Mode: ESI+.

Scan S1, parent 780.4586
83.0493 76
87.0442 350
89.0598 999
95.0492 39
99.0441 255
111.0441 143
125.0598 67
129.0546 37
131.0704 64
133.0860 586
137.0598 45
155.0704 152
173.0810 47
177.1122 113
Small ions: 155.0704 C8H11O3+, 133.0860 C6H13O3+, 131.0704 C6H11O3+, 125.0598 C7H9O2+, 111.0441 C6H7O2+, 99.0441 C5H7O2+, 89.0598 C4H9O2+, 87.0442 C4H7O2+, 83.0493 C5H7O+. Commonly read as 133.0860 (polyethylene glycol unit), 89.0598 (polyethylene glycol unit), though other structures fit. No confident formula. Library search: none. Retention 283 s.

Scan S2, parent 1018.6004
87.0442 277 C4H7O2+
89.0598 999 C4H9O2+
95.0492 113 C6H7O+
99.0441 58 C5H7O2+
111.0441 158 C6H7O2+
113.0598 53 C6H9O2+
131.0704 58 C6H11O3+
133.0860 586 C6H13O3+
137.0598 96 C8H9O2+
155.0703 72 C8H11O3+
177.1123 109 C8H17O4+
243.1229 70 C12H19O5+
287.1492 76 C14H23O6+
331.1755 58 C16H27O7+
Ion formula probably C44H92NO24+. This ion alone may not settle the call. Retention 288 s.

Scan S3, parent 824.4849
83.0493 71 C5H7O+
87.0442 366 C4H7O2+
89.0598 999 C4H9O2+
95.0492 38
99.0441 246 C5H7O2+
111.0441 135 C6H7O2+
125.0598 59 C7H9O2+
129.0547 36
131.0704 61 C6H11O3+
133.0860 571 C6H13O3+
137.0598 42 C8H9O2+
155.0703 138 C8H11O3+
173.0810 43 C8H13O4+
177.1123 114 C8H17O4+
Ion formula probably C36H74NO19+. Retention 290 s.
Possible structures for C36H70O19 [M+NH4]+ (probability): OCCOCCOCCOCCOCCOCCOCCOCCOC1COC2C(OCCOCCOCCOCCOCCOCCOCCO)COC12 (in silico) 0.09; OCCOCCOCCOCCOCCOCCOCCOCCOCCOC1COC2C(OCCOCCOCCOCCOCCOCCO)COC12 (in silico) 0.03; not listed 0.88

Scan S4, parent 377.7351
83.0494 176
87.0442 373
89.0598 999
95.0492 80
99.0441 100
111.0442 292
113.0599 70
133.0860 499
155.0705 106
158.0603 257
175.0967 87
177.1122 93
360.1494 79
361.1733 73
Small ions: 155.0705 C8H11O3+, 133.0860 C6H13O3+, 113.0599 C6H9O2+, 111.0442 C6H7O2+, 99.0441 C5H7O2+, 95.0492 C6H7O+, 89.0598 C4H9O2+, 87.0442 C4H7O2+, 83.0494 C5H7O+. Commonly read as 133.0860 (polyethylene glycol unit), 89.0598 (polyethylene glycol unit), though other structures fit. No confident formula. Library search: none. Retention 291 s.

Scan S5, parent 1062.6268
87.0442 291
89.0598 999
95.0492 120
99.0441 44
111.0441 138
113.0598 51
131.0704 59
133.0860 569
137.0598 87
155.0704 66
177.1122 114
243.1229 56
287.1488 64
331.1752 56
Small ions: 155.0704 C8H11O3+, 137.0598 C8H9O2+, 133.0860 C6H13O3+, 131.0704 C6H11O3+, 113.0598 C6H9O2+, 111.0441 C6H7O2+, 95.0492 C6H7O+, 89.0598 C4H9O2+, 87.0442 C4H7O2+. Commonly read as 133.0860 (polyethylene glycol unit), 89.0598 (polyethylene glycol unit), though other structures fit. No confident formula. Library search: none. Retention 293 s.

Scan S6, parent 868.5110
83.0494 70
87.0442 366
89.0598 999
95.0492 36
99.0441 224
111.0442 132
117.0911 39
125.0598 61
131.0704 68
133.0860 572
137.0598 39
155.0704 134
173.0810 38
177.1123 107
Small ions: 155.0704 C8H11O3+, 133.0860 C6H13O3+, 131.0704 C6H11O3+, 125.0598 C7H9O2+, 111.0442 C6H7O2+, 99.0441 C5H7O2+, 89.0598 C4H9O2+, 87.0442 C4H7O2+, 83.0494 C5H7O+. Commonly read as 133.0860 (polyethylene glycol unit), 89.0598 (polyethylene glycol unit), though other structures fit. No confident formula. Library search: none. Retention 297 s.

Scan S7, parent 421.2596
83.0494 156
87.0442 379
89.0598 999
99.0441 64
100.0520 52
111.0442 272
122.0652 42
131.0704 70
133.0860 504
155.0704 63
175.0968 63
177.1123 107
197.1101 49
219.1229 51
Small ions: 155.0704 C8H11O3+, 133.0860 C6H13O3+, 131.0704 C6H11O3+, 111.0442 C6H7O2+, 99.0441 C5H7O2+, 89.0598 C4H9O2+, 87.0442 C4H7O2+, 83.0494 C5H7O+. Commonly read as 133.0860 (polyethylene glycol unit), 89.0598 (polyethylene glycol unit), though other structures fit. Ranked ion formulas (unconfirmed): C24H37O6+, score 0.24. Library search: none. Retention 302 s.

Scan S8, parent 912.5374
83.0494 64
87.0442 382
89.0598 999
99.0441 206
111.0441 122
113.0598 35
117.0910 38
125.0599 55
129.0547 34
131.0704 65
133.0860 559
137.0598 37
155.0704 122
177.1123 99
Small ions: 155.0704 C8H11O3+, 133.0860 C6H13O3+, 131.0704 C6H11O3+, 125.0599 C7H9O2+, 111.0441 C6H7O2+, 99.0441 C5H7O2+, 89.0598 C4H9O2+, 87.0442 C4H7O2+, 83.0494 C5H7O+. Commonly read as 133.0860 (polyethylene glycol unit), 89.0598 (polyethylene glycol unit), though other structures fit. No confident formula. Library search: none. Retention 303 s.

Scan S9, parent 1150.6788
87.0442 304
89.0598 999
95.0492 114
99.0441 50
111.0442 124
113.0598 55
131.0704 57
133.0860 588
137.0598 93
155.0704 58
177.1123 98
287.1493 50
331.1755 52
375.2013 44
Small ions: 155.0704 C8H11O3+, 137.0598 C8H9O2+, 133.0860 C6H13O3+, 131.0704 C6H11O3+, 113.0598 C6H9O2+, 111.0442 C6H7O2+, 95.0492 C6H7O+, 89.0598 C4H9O2+, 87.0442 C4H7O2+. Commonly read as 133.0860 (polyethylene glycol unit), 89.0598 (polyethylene glycol unit), though other structures fit. No confident formula. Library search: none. Retention 303 s.

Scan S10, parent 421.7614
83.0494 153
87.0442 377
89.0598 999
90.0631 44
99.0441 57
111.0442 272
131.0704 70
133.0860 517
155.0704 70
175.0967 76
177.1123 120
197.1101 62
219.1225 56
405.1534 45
Small ions: 155.0704 C8H11O3+, 133.0860 C6H13O3+, 131.0704 C6H11O3+, 111.0442 C6H7O2+, 99.0441 C5H7O2+, 89.0598 C4H9O2+, 87.0442 C4H7O2+, 83.0494 C5H7O+. Commonly read as 133.0860 (polyethylene glycol unit), 89.0598 (polyethylene glycol unit), though other structures fit. No confident formula. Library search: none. Retention 303 s.

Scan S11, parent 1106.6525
87.0442 327 C4H7O2+
89.0598 999 C4H9O2+
95.0492 82 C6H7O+
99.0440 40
111.0441 77 C6H7O2+
113.0597 41 C6H9O2+
131.0703 58 C6H11O3+
133.0860 619 C6H13O3+
137.0597 58 C8H9O2+
155.0704 58 C8H11O3+
177.1122 127 C8H17O4+
243.1229 43 C12H19O5+
287.1489 50 C14H23O6+
331.1757 45 C16H27O7+
Ion C48H100NO26+, likely [2M+NH4]+ of C24H48O13; structure open. This ion alone may not settle the call. Retention 304 s.

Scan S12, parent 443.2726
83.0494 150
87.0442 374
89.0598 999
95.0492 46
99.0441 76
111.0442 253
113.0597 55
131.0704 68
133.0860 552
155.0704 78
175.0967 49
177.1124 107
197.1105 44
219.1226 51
Small ions: 155.0704 C8H11O3+, 133.0860 C6H13O3+, 131.0704 C6H11O3+, 113.0597 C6H9O2+, 111.0442 C6H7O2+, 99.0441 C5H7O2+, 89.0598 C4H9O2+, 87.0442 C4H7O2+, 83.0494 C5H7O+. Commonly read as 133.0860 (polyethylene glycol unit), 89.0598 (polyethylene glycol unit), though other structures fit. No confident formula. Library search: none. Retention 309 s.

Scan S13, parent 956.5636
83.0493 66 C5H7O+
87.0442 372 C4H7O2+
89.0598 999 C4H9O2+
99.0441 197 C5H7O2+
111.0441 110 C6H7O2+
113.0598 32
117.0910 35
125.0598 54 C7H9O2+
129.0547 34
131.0704 57 C6H11O3+
133.0860 530 C6H13O3+
155.0704 103 C8H11O3+
173.0810 33
177.1123 91 C8H17O4+
Ion formula probably C42H86NO22+. Retention 309 s.
Possible structures for C42H82O22 [M+NH4]+ (probability): OCCOCCOCCOCCOCCOCCOCCOCCOCCOC1COC2C(OCCOCCOCCOCCOCCOCCOCCOCCOCCO)COC12 (in silico) 0.11; not listed 0.89

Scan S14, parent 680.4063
87.0442 243 C4H7O2+
89.0599 999 C4H9O2+
111.0443 24
117.0547 741 C5H9O3+
117.0912 30
131.0705 42 C6H11O3+
133.0860 606 C6H13O3+
161.0811 84 C7H13O4+
175.0965 35
177.1124 132 C8H17O4+
205.1071 58 C9H17O5+
283.1752 20
[M+NH4]+ of C29H58O16; best candidate, uncertain: COC(=O)COCCOCCOCCOCCOCCOCCOCCOCCOCCOCCOCCOCCOCCO. Retention 310 s.
Possible structures for C29H58O16 [M+NH4]+ (probability): COC(=O)COCCOCCOCCOCCOCCOCCOCCOCCOCCOCCOCCOCCOCCO 0.68; O=C(O)CCOCCOCCOCCOCCOCCOCCOCCOCCOCCOCCOCCOCCOCCO 0.03; not listed 0.29

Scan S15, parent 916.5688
87.0442 271 C4H7O2+
89.0598 999 C4H9O2+
117.0911 28
131.0704 54 C6H11O3+
133.0860 536 C6H13O3+
175.0968 32
177.1124 102 C8H17O4+
Likely OCCOCCOCCOCCOCCOCCOCCOCCOCCOCCOCCOCCOCCOCCOCCOCCOCCOCCOCCOCCO (C40H82O21, [M+NH4]+). Class: Organooxygen compounds. Retention 311 s.
Possible structures for C40H82O21 [M+NH4]+ (probability): OCCOCCOCCOCCOCCOCCOCCOCCOCCOCCOCCOCCOCCOCCOCCOCCOCCOCCOCCOCCO 0.77; not listed 0.23

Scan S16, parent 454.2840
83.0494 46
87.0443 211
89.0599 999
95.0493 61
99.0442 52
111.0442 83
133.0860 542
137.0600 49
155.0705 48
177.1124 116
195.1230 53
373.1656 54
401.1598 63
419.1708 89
Small ions: 133.0860 C6H13O3+, 111.0442 C6H7O2+, 99.0442 C5H7O2+, 95.0493 C6H7O+, 89.0599 C4H9O2+, 87.0443 C4H7O2+. Commonly read as 133.0860 (polyethylene glycol unit), 89.0599 (polyethylene glycol unit), though other structures fit. No confident formula. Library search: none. Retention 312 s.

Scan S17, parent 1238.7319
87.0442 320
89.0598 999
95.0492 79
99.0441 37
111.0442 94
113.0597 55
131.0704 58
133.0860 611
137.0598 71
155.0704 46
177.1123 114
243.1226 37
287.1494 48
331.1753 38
Small ions: 137.0598 C8H9O2+, 133.0860 C6H13O3+, 131.0704 C6H11O3+, 113.0597 C6H9O2+, 111.0442 C6H7O2+, 95.0492 C6H7O+, 89.0598 C4H9O2+, 87.0442 C4H7O2+. Commonly read as 133.0860 (polyethylene glycol unit), 89.0598 (polyethylene glycol unit), though other structures fit. No confident formula. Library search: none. Retention 313 s.

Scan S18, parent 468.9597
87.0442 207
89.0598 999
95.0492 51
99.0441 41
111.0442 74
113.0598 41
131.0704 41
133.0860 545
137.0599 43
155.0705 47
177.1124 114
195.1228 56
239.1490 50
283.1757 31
Small ions: 133.0860 C6H13O3+, 111.0442 C6H7O2+, 95.0492 C6H7O+, 89.0598 C4H9O2+, 87.0442 C4H7O2+. Commonly read as 133.0860 (polyethylene glycol unit), 89.0598 (polyethylene glycol unit), though other structures fit. No confident formula. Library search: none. Retention 314 s.

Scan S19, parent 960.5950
87.0442 280 C4H7O2+
89.0598 999 C4H9O2+
113.0599 20
117.0911 27
131.0705 56 C6H11O3+
133.0860 491 C6H13O3+
175.0962 24
177.1123 103 C8H17O4+
Likely OCCOCCOCCOCCOCCOCCOCCOCCOCCOCCOCCOCCOCCOCCOCCOCCOCCOCCOCCOCCOCCO (C42H86O22, [M+NH4]+). Retention 316 s.
Possible structures for C42H86O22 [M+NH4]+ (probability): OCCOCCOCCOCCOCCOCCOCCOCCOCCOCCOCCOCCOCCOCCOCCOCCOCCOCCOCCOCCOCCO 0.77; not listed 0.23

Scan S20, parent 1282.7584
87.0443 350 C4H7O2+
89.0599 999 C4H9O2+
95.0492 91 C6H7O+
99.0441 43 C5H7O2+
111.0442 98 C6H7O2+
113.0597 62 C6H9O2+
131.0704 55 C6H11O3+
133.0860 596 C6H13O3+
137.0598 81 C8H9O2+
155.0704 42 C8H11O3+
175.0969 35
177.1124 119 C8H17O4+
243.1234 33
287.1492 41 C14H23O6+
[2M+NH4]+ of C28H56O15; best candidate, uncertain: CC(=O)OCCOCCOCCOCCOCCOCCOCCOCCOCCOCCOCCOCCOCCO. This ion alone may not settle the call. Retention 317 s.

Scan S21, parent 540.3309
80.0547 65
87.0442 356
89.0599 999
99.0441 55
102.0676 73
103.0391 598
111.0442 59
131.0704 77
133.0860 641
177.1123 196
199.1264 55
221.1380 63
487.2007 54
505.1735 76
Small ions: 133.0860 C6H13O3+, 131.0704 C6H11O3+, 111.0442 C6H7O2+, 103.0391 C4H7O3+, 99.0441 C5H7O2+, 89.0599 C4H9O2+, 87.0442 C4H7O2+. Commonly read as 133.0860 (polyethylene glycol unit), 89.0599 (polyethylene glycol unit), though other structures fit. Ranked ion formulas (unconfirmed): C25H51NO9P+, score 0.10. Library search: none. Retention 333 s.

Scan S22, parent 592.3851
87.0441 52 C4H7O2+
89.0598 184
95.0492 23
99.0440 33
111.0442 28
122.0966 108 C8H12N+
133.0860 105
135.0804 19
140.1071 940 C8H14NO+
155.0703 20
574.3743 86 C33H52NO7+ (loss of H2O)
592.3849 999 precursor
Ion formula probably C33H54NO8+. A better scan would help confirm this. Retention 341 s.

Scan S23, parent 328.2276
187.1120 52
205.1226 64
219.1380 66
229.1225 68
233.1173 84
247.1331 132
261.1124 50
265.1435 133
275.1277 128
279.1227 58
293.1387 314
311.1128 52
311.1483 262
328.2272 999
No confident formula. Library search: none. Retention 347 s.

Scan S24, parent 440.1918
89.0599 421 C4H9O2+
313.1435 346 C19H21O4+
341.1381 314 C20H21O5+ (loss of CH9NO4)
341.1755 374
345.1330 333 C19H21O6+ (loss of C2H9NO3)
359.1485 619 C20H23O6+ (loss of CH7NO3)
359.1864 502
369.1707 320
377.1593 555 C20H25O7+ (loss of CH5NO2)
387.1423 477
387.1814 619
405.1536 999
405.1931 649
423.1591 648
Ion C21H30NO9+, likely [M+NH4]+ of C21H26O9; structure open. Retention 349 s.

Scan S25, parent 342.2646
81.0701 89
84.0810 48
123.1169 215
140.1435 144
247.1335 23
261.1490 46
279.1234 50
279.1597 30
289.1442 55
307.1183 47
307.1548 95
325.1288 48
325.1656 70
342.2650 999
Small ions: 140.1435 C9H18N+, 123.1169 C9H15+, 84.0810 C5H10N+, 81.0701 C6H9+. Commonly read as 84.0810 (lysine or pipecolate immonium), though other structures fit. No confident formula. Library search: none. Retention 357 s.

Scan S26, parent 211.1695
81.0701 66 C6H9+
95.0492 108 C6H7O+
95.0856 81 C7H11+
105.0700 284 C8H9+
107.0856 571 C8H11+
119.0856 121
133.1012 133 C10H13+ (loss of C3H10O2)
135.1169 172 C10H15+ (loss of C3H8O2)
137.0962 61 C9H13O+ (loss of C4H10O)
149.0599 67
175.1483 287 C13H19+ (loss of 2 H2O)
193.0860 999
193.1220 61
193.1587 166 C13H21O+ (loss of H2O)
Ion C13H23O2+, likely [M+H]+ of C13H22O2; structure open. Retention 372 s.

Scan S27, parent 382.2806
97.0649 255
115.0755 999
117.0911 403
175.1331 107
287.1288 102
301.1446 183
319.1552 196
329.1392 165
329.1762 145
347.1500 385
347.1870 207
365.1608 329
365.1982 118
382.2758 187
Ion C18H40NO7+, likely [M+NH4]+ of C18H36O7; structure open. Retention 378 s.

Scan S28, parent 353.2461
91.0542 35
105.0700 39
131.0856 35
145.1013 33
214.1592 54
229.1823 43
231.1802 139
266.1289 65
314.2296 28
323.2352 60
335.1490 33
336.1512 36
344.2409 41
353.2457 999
Losses from the precursor: CH2O to 323.2352. Small ions: 145.1013 C11H13+, 131.0856 C10H11+, 105.0700 C8H9+, 91.0542 C7H7+. Commonly read as 91.0542 (benzyl or tropylium), though other structures fit. No confident formula. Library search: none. Retention 380 s.

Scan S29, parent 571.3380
87.0442 110 C4H7O2+
89.0598 433
99.0441 85 C5H7O2+
109.0649 77 C7H9O+
111.0440 79 C6H7O2+
133.0649 79 C9H9O+
133.0861 236
133.1013 76 C10H13+
145.1013 92 C11H13+
150.0910 95 C9H12NO+
178.1227 86 C11H16NO+
509.3374 73 C31H45N2O4+ (loss of CH2O3)
527.3483 999 C31H47N2O5+ (loss of CO2)
571.3373 267 precursor
Ion formula probably C32H47N2O7+. Retention 384 s.

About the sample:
Source given for the study: Ocean Environmental Samples
Instrument: Q Exactive
Method: Q Exactive LC-MS
Study: 220420 PlumesBlooms EnvMetabOrbi
Repository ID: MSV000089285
